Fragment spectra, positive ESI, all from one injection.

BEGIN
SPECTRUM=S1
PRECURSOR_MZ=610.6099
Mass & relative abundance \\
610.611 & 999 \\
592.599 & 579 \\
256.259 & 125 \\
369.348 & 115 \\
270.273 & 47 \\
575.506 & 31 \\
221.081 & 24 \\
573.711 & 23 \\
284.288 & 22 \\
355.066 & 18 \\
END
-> A weak lead: Cer 39:0;O2, C39H79NO3, [M+H]+. This scan alone may not settle the call. tR 8.4 min.

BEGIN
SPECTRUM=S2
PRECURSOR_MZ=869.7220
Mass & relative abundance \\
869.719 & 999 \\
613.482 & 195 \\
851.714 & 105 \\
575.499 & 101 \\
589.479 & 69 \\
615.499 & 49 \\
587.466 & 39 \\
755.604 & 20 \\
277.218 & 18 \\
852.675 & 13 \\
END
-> Tentative composition C55H97O7+. tR 8.5 min.

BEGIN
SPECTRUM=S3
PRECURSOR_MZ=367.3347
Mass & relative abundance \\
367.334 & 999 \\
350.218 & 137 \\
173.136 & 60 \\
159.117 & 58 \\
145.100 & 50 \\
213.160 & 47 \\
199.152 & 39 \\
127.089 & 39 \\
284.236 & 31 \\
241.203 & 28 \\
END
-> Tentative composition C27H43+. This scan alone may not settle the call. tR 8.5 min.

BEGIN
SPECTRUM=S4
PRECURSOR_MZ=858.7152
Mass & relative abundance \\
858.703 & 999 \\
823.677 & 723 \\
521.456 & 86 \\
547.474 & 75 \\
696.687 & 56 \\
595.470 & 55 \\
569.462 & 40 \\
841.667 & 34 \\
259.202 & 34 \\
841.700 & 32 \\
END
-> Tentative composition C53H96NO7+. Another ion of the same compound would help confirm this. tR 8.5 min.

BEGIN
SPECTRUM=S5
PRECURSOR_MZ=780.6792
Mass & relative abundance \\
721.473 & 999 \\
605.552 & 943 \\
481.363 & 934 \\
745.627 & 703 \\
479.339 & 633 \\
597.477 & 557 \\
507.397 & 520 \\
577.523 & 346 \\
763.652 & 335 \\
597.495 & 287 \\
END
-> Losses from the precursor: NH3 to 763.652. tR 8.6 min.

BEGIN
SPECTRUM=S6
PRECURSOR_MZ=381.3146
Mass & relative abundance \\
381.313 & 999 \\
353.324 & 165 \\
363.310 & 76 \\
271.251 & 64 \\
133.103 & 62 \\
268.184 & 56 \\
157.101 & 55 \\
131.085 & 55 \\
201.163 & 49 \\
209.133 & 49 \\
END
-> By mass alone: 157.101 C12H13+, 131.085 C10H11+. tR 8.7 min.

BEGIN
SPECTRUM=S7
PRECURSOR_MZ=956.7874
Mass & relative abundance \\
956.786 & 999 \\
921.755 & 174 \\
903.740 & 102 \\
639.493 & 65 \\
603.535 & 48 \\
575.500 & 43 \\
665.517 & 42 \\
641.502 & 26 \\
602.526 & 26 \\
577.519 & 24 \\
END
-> Tentative composition C57H107NNaO8+. Another ion of the same compound would help confirm this. tR 8.8 min.

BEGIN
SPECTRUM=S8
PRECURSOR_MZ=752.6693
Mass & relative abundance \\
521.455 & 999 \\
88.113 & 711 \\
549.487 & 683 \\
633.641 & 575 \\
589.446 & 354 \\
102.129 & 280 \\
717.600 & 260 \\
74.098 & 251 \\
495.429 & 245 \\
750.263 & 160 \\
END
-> By mass alone: 102.129 C6H16N+, 88.113 C5H14N+. tR 8.8 min.

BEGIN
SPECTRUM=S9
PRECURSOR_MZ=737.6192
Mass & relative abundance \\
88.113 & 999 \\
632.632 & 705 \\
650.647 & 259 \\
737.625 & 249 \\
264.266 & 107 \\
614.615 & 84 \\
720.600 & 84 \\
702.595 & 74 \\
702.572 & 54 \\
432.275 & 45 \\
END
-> Tentative composition C47H81N2O4+. Another ion of the same compound would help confirm this. tR 8.9 min.

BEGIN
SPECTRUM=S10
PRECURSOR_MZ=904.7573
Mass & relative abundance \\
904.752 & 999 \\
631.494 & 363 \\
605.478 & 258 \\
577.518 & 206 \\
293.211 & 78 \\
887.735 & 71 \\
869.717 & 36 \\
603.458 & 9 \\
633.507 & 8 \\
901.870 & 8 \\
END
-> Tentative composition C55H102NO8+. tR 9.0 min.

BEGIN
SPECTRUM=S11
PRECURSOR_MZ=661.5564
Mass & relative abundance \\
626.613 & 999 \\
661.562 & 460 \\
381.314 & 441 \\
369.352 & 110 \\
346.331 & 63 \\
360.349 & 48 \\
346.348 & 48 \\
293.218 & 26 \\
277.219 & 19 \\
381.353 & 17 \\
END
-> Tentative composition C45H73O3+. tR 9.0 min.

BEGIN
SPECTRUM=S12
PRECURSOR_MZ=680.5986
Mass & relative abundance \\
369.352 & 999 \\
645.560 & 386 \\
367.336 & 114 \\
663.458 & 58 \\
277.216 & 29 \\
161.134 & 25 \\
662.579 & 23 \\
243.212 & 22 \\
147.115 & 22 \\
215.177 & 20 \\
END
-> Likely formula C45H74O3 ([M+NH4]+, ion C45H78NO3+). tR 9.1 min.

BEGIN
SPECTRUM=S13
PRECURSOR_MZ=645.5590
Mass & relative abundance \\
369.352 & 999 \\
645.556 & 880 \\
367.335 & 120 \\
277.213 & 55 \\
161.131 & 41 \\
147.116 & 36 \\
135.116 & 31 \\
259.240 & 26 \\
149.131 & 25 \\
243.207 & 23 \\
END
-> A weak lead: CE 18:4, C45H72O2, [M+H]+. tR 9.1 min.

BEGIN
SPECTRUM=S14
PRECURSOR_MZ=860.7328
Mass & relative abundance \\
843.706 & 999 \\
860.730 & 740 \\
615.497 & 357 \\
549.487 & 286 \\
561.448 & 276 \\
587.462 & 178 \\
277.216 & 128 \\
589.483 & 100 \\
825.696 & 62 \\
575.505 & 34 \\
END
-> Tentative composition C53H98NO7+. tR 9.1 min.

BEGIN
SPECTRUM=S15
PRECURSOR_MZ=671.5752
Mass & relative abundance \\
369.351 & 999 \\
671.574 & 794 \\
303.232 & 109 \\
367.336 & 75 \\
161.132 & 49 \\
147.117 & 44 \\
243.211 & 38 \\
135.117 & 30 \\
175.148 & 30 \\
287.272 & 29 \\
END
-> Probably CE 20:5, C47H74O2, as [M+H]+. tR 9.2 min.

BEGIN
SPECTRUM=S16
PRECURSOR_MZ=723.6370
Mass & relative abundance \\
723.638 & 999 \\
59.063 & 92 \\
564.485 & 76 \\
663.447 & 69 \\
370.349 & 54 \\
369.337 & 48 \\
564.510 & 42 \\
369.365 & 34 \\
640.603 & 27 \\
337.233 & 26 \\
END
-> Tentative composition C47H83N2O3+. Another ion of the same compound would help confirm this. tR 9.2 min.

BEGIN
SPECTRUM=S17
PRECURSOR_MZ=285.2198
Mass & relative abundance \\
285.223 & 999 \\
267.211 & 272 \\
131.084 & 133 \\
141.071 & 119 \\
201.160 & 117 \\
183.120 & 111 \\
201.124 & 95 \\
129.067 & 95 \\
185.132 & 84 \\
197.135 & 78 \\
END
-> Tentative composition C20H29O+. tR 9.2 min.

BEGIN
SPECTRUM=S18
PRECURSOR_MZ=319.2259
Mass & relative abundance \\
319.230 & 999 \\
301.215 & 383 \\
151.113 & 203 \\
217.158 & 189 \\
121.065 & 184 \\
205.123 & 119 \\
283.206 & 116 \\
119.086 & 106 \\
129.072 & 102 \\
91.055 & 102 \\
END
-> Losses from the precursor: H2O to 301.215, 2 H2O to 283.206. By mass alone: 121.065 C8H9O+, 119.086 C9H11+, 91.055 C7H7+. Possible markers: 91.055 (benzyl or tropylium). tR 9.4 min.

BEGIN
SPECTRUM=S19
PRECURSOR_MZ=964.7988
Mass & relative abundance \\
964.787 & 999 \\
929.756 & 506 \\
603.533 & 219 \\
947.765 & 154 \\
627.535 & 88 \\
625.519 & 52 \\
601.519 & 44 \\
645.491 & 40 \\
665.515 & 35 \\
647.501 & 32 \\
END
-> Tentative composition C61H106NO7+. tR 9.5 min.

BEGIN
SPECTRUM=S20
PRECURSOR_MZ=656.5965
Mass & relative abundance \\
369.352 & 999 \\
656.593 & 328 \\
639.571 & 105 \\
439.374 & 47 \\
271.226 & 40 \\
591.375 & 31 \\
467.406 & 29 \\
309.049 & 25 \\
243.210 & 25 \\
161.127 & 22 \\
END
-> Likely formula C43H74O3 ([M+NH4]+, ion C43H78NO3+). tR 9.6 min.

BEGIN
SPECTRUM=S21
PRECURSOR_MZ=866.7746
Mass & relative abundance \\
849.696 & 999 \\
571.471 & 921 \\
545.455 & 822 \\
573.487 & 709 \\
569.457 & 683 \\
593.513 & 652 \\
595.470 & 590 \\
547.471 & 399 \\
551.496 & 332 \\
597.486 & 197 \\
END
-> Tentative composition C53H104NO7+. This scan alone may not settle the call. tR 9.7 min.

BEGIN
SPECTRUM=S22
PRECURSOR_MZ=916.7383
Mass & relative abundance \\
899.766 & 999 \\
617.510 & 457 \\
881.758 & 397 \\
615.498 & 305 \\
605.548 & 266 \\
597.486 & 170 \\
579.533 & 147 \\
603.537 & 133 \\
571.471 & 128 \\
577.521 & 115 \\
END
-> The ion is C59H98NO6+. Likely class: Glycerolipids. tR 9.7 min.

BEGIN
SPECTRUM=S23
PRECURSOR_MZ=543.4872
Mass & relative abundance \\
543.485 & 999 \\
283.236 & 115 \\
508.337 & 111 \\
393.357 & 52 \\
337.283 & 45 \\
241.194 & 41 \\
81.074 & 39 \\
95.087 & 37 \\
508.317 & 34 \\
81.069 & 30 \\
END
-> By mass alone: 95.087 C7H11+. tR 9.7 min.

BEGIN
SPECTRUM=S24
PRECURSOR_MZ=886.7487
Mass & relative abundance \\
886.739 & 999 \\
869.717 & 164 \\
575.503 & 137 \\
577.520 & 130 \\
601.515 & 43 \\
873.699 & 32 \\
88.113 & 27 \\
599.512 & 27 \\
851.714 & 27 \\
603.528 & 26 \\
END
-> Losses from the precursor: H2O + NH3 to 851.714. By mass alone: 88.113 C5H14N+. tR 9.8 min.

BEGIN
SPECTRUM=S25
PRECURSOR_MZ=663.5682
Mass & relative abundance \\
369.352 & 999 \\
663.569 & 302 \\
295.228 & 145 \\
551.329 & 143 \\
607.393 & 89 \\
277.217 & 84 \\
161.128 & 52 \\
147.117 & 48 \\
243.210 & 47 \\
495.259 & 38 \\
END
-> Likely formula C45H74O3 ([M+H]+, ion C45H75O3+). This scan alone may not settle the call. tR 9.8 min.

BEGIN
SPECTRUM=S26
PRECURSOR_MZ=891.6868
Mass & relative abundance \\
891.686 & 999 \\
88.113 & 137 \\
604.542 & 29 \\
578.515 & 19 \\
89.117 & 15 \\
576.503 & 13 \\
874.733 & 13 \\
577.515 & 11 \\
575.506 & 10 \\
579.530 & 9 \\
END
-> Tentative composition C55H96KO6+. Another ion of the same compound would help confirm this. tR 10.0 min.

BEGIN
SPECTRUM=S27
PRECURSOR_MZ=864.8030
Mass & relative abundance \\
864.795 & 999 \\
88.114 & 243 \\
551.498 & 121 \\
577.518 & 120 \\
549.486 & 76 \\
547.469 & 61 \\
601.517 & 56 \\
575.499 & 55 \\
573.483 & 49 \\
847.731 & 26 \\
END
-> Tentative composition C54H106NO6+. This scan alone may not settle the call. tR 10.1 min.

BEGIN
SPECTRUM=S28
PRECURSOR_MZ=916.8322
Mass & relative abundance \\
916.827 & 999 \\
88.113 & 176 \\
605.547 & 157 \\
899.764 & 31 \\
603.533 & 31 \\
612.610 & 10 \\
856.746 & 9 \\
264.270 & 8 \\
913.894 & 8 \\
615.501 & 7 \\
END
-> The ion is C58H110NO6+. tR 10.2 min.

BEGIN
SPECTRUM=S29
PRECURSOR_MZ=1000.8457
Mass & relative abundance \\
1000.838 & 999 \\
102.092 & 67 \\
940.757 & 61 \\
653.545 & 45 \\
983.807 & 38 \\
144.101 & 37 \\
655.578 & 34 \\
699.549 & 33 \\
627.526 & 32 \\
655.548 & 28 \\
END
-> By mass alone: 102.092 C5H12NO+. tR 10.4 min.

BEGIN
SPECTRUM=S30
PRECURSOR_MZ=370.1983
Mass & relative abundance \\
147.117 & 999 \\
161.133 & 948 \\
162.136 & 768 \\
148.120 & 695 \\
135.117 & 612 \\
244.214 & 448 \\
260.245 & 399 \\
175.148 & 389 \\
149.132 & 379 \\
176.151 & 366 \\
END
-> By mass alone: 161.133 C12H17+, 149.132 C11H17+, 147.117 C11H15+, 135.117 C10H15+. tR 10.7 min.

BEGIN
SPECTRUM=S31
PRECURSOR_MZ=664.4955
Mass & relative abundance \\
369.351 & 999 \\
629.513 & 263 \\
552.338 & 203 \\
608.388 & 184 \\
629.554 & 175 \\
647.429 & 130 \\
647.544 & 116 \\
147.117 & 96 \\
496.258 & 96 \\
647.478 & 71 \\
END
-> Tentative composition C39H70NO5S+. tR 10.8 min.

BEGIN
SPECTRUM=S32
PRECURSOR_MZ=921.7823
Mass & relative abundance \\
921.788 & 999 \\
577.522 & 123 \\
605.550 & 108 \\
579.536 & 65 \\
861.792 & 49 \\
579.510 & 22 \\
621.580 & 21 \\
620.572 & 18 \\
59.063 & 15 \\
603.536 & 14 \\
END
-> Tentative composition C58H106NaO6+. tR 10.8 min.

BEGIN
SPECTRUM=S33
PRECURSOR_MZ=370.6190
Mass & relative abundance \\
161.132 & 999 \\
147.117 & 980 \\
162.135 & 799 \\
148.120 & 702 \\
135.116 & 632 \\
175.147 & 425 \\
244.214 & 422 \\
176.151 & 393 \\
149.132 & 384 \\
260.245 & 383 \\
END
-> By mass alone: 161.132 C12H17+, 147.117 C11H15+, 135.116 C10H15+. tR 10.9 min.

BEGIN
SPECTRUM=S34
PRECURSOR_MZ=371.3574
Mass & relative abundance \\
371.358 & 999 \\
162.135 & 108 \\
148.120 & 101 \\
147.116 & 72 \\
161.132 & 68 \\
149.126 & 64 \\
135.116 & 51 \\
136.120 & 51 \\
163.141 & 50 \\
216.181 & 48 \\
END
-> Tentative composition C27H45+. The selected precursor is its M+2 isotope peak. tR 10.9 min.

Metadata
Organism or sample type: Homo sapiens
Material: plasma
Study: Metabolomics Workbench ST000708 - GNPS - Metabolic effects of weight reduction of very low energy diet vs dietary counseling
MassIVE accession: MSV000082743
